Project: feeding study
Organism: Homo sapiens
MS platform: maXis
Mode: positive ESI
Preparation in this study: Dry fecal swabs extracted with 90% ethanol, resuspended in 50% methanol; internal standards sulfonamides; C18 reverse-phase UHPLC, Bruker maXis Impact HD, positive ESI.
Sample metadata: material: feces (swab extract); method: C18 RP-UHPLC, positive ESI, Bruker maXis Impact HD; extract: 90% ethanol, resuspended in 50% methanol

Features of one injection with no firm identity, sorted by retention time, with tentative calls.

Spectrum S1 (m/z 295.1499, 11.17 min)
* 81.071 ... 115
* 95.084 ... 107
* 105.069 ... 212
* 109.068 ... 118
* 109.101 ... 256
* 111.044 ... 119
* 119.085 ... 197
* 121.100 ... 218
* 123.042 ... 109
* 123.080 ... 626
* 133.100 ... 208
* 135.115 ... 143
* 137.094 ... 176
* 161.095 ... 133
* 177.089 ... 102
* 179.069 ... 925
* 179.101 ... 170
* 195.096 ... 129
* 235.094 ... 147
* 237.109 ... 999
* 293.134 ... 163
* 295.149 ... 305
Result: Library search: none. No confident formula. By mass alone: 81.071 C6H9+.

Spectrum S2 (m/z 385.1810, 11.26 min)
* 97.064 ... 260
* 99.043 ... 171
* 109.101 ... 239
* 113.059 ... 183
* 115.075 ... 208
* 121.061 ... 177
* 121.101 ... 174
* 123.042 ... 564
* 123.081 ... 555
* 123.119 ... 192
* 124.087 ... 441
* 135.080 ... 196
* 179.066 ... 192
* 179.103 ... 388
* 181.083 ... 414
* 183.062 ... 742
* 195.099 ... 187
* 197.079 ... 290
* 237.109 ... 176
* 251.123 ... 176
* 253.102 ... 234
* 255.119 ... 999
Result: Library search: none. No confident formula.

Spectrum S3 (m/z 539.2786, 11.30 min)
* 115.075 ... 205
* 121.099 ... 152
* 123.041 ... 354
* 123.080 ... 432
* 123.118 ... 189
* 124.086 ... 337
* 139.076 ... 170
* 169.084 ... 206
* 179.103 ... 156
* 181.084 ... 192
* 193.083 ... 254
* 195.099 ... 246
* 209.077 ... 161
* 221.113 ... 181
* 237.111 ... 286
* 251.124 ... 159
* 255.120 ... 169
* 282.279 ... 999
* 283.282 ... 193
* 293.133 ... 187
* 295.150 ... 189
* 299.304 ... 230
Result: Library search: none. No confident formula. By mass alone: 123.118 C9H15+.

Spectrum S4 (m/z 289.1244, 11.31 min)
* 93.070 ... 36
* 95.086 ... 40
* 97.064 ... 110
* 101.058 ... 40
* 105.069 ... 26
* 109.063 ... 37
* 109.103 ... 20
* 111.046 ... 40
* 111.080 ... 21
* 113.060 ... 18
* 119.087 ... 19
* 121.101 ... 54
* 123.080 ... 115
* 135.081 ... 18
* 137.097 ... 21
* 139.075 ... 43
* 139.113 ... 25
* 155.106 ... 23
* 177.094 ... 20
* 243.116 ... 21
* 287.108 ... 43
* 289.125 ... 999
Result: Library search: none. No confident formula. By mass alone: 139.113 C9H15O+, 135.081 C9H11O+, 121.101 C9H13+, 119.087 C9H11+, 95.086 C7H11+, 93.070 C7H9+.

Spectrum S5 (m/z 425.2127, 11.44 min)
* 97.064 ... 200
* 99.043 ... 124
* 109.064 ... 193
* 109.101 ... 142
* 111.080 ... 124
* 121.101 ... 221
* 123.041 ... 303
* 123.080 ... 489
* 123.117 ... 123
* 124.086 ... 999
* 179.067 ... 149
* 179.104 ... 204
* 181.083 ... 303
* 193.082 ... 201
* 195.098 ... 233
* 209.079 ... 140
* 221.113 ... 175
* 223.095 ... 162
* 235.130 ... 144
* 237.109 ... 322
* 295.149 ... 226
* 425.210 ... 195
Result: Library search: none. No confident formula. By mass alone: 123.117 C9H15+.

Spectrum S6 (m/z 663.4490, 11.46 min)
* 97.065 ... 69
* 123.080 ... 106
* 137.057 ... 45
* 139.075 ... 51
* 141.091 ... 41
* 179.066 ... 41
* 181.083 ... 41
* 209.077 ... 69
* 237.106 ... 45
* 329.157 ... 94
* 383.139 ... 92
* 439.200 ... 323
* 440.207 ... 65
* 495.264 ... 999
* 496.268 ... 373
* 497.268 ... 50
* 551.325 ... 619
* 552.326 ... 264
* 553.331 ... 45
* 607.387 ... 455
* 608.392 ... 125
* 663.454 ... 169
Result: Likely Tris(2,4-di-tert-butylphenyl)phosphate, CC(C)(C)c1ccc(OP(=O)(Oc2ccc(C(C)(C)C)cc2C(C)(C)C)Oc2ccc(C(C)(C)C)cc2C(C)(C)C)c(C(C)(C)C)c1 (C42H63O4P, [M+H]+). Class: Organic phosphoric acids and derivatives.
Peak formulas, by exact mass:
  663.454 precursor
  607.387 C38H56O4P+ (loss of C4H8)
  551.325 C34H48O4P+
  495.264 C30H40O4P+
  383.139 C22H24O4P+
  97.065 C6H9O+
Structure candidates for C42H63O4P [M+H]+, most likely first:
  Tris(2,4-di-tert-butylphenyl)phosphate, CC(C)(C)c1ccc(OP(=O)(Oc2ccc(C(C)(C)C)cc2C(C)(C)C)Oc2ccc(C(C)(C)C)cc2C(C)(C)C)c(C(C)(C)C)c1: 81%
  not listed: 19%

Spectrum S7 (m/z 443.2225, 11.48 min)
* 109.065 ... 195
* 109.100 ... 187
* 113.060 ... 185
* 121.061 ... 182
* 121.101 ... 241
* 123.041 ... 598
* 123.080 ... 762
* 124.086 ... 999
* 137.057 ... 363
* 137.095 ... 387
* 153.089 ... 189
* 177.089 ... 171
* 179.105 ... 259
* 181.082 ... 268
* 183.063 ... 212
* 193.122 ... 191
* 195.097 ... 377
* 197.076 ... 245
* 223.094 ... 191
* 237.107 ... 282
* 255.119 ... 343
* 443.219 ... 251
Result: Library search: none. No confident formula.

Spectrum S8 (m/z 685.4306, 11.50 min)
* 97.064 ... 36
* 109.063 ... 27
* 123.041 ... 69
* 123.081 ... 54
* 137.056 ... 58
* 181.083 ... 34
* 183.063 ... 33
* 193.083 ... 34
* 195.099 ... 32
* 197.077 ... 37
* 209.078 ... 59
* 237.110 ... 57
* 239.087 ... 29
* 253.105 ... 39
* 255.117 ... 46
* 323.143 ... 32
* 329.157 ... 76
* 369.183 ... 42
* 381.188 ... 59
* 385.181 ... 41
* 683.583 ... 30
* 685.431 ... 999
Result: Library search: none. Candidate ion formulas, none certain: C38H62NaO9+ (90% of fragment height).

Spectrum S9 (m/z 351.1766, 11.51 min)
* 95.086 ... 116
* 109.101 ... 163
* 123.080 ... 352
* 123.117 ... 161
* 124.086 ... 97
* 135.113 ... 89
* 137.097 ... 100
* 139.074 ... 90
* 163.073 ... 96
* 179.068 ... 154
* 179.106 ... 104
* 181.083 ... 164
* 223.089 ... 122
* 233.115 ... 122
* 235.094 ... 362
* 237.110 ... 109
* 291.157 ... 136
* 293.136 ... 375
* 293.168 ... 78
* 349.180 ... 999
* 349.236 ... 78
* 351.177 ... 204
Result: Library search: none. No confident formula. Mass differences fit C2H4O2 to 291.157. By mass alone: 137.097 C9H13O+, 123.117 C9H15+, 109.101 C8H13+, 95.086 C7H11+.

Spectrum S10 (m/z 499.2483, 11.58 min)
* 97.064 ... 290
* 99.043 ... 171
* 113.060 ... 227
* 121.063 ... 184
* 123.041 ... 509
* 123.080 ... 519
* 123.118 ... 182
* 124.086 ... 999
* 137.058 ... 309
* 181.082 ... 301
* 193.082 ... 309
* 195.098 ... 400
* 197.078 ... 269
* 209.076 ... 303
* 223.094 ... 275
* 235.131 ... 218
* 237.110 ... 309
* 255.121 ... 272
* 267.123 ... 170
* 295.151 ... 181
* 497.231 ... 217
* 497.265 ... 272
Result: Best ion formula, uncertain: C23H40NaO10+.
Peak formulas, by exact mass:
  295.151 C14H24NaO5+
  255.121 C11H20NaO5+
  237.110 C11H18NaO4+
  235.131 C12H20NaO3+
  223.094 C10H16NaO4+
  197.078 C8H14NaO4+
  195.098 C9H16NaO3+
  193.082 C9H14NaO3+
  137.058 C6H10NaO2+
  123.118 C9H15+
  123.041 C5H8NaO2+
  121.063 C6H10NaO+
  113.060 C6H9O2+
  97.064 C6H9O+

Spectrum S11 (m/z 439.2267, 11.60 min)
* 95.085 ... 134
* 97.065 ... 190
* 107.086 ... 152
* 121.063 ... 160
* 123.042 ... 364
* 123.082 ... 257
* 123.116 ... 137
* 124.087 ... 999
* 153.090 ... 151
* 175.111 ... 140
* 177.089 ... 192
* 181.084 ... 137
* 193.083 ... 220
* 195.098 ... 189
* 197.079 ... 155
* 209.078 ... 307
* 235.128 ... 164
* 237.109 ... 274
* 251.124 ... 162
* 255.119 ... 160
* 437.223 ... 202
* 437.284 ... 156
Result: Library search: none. No confident formula. By mass alone: 107.086 C8H11+, 95.085 C7H11+.

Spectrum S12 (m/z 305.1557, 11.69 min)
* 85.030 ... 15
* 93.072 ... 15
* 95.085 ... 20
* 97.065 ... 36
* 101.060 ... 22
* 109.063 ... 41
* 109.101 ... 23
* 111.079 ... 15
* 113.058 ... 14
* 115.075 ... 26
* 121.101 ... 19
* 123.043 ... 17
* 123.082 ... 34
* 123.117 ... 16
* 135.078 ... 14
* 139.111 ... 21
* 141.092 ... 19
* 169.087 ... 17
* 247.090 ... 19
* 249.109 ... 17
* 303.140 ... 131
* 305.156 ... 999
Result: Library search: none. No confident formula. By mass alone: 123.117 C9H15+, 109.101 C8H13+, 95.085 C7H11+, 85.030 C4H5O2+.

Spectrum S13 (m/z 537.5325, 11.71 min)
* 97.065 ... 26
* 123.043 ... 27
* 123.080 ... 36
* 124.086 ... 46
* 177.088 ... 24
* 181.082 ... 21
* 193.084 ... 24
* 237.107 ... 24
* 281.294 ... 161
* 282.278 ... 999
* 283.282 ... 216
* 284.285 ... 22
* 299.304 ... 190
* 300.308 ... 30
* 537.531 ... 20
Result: Tentatively N-[2-(hexadecanoylamino)ethyl]hexadecanamide, CCCCCCCCCCCCCCCC(=O)NCCNC(=O)CCCCCCCCCCCCCCC or a related isomer (C34H68N2O2, [M+H]+). Class: Fatty Acyls.
Peak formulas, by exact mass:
  537.531 precursor
  299.304 C18H39N2O+
  282.278 C18H36NO+
  281.294 C18H37N2+
Structure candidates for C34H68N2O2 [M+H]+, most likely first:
  N-[2-(hexadecanoylamino)ethyl]hexadecanamide, CCCCCCCCCCCCCCCC(=O)NCCNC(=O)CCCCCCCCCCCCCCC: 65%
  not listed: 35%

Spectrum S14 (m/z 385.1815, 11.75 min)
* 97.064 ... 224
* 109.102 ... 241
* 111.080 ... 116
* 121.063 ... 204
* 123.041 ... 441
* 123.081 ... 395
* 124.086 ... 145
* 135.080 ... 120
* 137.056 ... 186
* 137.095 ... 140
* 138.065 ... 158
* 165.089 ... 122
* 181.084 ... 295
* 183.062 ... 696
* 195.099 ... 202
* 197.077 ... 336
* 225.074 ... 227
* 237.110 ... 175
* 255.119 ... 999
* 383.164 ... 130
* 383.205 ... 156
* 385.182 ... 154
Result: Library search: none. Candidate ion formulas, none certain: C17H30NaO8+ (92% of fragment height). By mass alone: 109.102 C8H13+.

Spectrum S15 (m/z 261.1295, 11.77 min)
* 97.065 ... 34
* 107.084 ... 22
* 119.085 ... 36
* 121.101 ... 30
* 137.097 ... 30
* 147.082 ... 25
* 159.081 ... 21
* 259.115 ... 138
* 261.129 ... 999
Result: Best ion formula, uncertain: C19H17O+. This scan alone may not settle the call.

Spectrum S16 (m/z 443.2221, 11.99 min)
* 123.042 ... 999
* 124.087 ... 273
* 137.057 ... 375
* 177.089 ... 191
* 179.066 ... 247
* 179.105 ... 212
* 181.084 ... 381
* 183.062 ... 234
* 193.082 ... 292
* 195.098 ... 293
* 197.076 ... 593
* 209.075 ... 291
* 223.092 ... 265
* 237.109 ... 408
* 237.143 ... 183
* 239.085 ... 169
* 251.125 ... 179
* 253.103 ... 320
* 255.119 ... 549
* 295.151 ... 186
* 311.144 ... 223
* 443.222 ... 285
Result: Best ion formula, uncertain: C20H36NaO9+. This scan alone may not settle the call.
Peak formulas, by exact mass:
  443.222 precursor
  311.144 C14H24NaO6+
  295.151 C14H24NaO5+
  255.119 C11H20NaO5+
  253.103 C11H18NaO5+
  251.125 C12H20NaO4+
  237.109 C11H18NaO4+
  195.098 C9H16NaO3+
  193.082 C9H14NaO3+
  183.062 C7H12NaO4+
  181.084 C8H14NaO3+
  177.089 C9H14NaO2+
  137.057 C6H10NaO2+
  123.042 C5H8NaO2+

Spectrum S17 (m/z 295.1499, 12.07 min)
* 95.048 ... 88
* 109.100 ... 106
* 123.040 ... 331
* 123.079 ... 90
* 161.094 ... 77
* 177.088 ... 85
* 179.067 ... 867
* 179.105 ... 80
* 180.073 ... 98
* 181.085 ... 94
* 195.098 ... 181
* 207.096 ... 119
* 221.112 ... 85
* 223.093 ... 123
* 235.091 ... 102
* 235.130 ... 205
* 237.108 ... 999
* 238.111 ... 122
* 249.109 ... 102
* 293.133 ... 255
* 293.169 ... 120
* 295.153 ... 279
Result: Best ion formula, uncertain: C14H24NaO5+.
Peak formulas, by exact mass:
  295.153 precursor
  249.109 C12H18NaO4+ (loss of C2H6O)
  237.108 C11H18NaO4+ (loss of C3H6O)
  235.130 C12H20NaO3+ (loss of C2H4O2)
  223.093 C10H16NaO4+ (loss of C4H8O)
  181.085 C8H14NaO3+
  179.105 C9H16NaO2+
  179.067 C8H12NaO3+
  177.088 C9H14NaO2+
  161.094 C9H14NaO+
  109.100 C8H13+
  95.048 C4H8NaO+
Structure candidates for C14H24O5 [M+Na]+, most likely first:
  1,2-bis[(4S)-2,2-dimethyl-1,3-dioxolan-4-yl]but-3-en-2-ol, C=CC(O)(CC1COC(C)(C)O1)C1COC(C)(C)O1: 16%
  not listed: 84%

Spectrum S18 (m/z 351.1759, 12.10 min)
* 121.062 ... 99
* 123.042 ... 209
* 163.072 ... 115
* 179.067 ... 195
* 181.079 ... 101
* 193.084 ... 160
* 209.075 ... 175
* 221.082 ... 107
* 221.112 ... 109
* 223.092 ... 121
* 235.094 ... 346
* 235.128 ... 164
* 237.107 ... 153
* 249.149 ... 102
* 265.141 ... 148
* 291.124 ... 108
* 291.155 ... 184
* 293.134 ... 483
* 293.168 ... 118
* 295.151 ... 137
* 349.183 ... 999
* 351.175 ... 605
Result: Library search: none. No confident formula. Mass differences fit C2H4O2 to 291.155.

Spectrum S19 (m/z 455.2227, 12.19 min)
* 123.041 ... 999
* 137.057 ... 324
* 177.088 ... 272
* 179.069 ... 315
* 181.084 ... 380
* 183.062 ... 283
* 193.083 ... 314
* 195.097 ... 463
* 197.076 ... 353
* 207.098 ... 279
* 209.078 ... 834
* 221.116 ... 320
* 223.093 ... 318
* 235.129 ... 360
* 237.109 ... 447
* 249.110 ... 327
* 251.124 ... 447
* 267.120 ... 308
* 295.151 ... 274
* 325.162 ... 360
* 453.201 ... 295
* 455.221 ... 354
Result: C21H36NaO9+; most likely C21H36O9 as [M+Na]+. No structure assigned. This scan alone may not settle the call.
Peak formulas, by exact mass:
  455.221 precursor
  295.151 C14H24NaO5+
  267.120 C12H20NaO5+
  251.124 C12H20NaO4+
  249.110 C12H18NaO4+
  237.109 C11H18NaO4+
  235.129 C12H20NaO3+
  223.093 C10H16NaO4+
  209.078 C9H14NaO4+
  207.098 C10H16NaO3+
  193.083 C9H14NaO3+
  183.062 C7H12NaO4+
  181.084 C8H14NaO3+
  179.069 C8H12NaO3+
  177.088 C9H14NaO2+
  137.057 C6H10NaO2+
  123.041 C5H8NaO2+

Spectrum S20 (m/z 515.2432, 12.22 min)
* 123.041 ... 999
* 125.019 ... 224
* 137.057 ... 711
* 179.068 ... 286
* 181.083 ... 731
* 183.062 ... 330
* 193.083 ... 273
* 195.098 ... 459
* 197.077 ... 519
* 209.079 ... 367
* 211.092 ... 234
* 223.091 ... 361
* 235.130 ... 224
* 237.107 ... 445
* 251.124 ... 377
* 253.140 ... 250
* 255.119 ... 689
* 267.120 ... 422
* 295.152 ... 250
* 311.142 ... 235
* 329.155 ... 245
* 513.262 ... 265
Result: Best ion formula, uncertain: C21H35N6O9+. This spectrum alone may not be enough to confirm it.
Peak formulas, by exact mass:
  311.142 C18H19N2O3+
  197.077 C5H13N2O6+
  179.068 C6H7N6O+

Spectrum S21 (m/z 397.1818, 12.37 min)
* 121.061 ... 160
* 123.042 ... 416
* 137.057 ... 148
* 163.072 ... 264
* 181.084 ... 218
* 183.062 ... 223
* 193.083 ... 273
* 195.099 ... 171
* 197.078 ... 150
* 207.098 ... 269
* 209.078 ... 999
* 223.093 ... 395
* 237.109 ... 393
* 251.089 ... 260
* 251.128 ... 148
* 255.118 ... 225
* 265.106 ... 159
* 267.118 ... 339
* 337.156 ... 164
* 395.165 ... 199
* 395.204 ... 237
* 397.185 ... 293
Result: C18H30NaO8+; most likely C18H30O8 as [M+Na]+. No structure assigned. This scan alone may not settle the call.
Peak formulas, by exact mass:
  397.185 precursor
  265.106 C12H18NaO5+
  251.089 C11H16NaO5+
  237.109 C11H18NaO4+
  223.093 C10H16NaO4+
  209.078 C9H14NaO4+
  207.098 C10H16NaO3+
  197.078 C8H14NaO4+
  195.099 C9H16NaO3+
  193.083 C9H14NaO3+
  183.062 C7H12NaO4+
  181.084 C8H14NaO3+
  163.072 C8H12NaO2+
  137.057 C6H10NaO2+
  123.042 C5H8NaO2+

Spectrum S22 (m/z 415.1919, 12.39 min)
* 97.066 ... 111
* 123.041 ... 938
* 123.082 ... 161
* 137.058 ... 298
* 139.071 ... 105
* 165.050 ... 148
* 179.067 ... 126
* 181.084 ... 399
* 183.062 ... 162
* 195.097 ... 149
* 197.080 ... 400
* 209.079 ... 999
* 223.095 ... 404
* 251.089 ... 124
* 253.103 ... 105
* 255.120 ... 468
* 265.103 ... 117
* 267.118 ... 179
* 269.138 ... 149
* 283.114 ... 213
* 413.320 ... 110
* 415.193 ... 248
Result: Best ion formula, uncertain: C18H32NaO9+. This ion alone may not settle the call.
Peak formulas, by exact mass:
  415.193 precursor
  283.114 C12H20NaO6+
  265.103 C12H18NaO5+
  255.120 C11H20NaO5+
  251.089 C11H16NaO5+
  209.079 C9H14NaO4+
  183.062 C7H12NaO4+
  181.084 C8H14NaO3+
  179.067 C8H12NaO3+
  137.058 C6H10NaO2+
  123.041 C5H8NaO2+
  97.066 C6H9O+
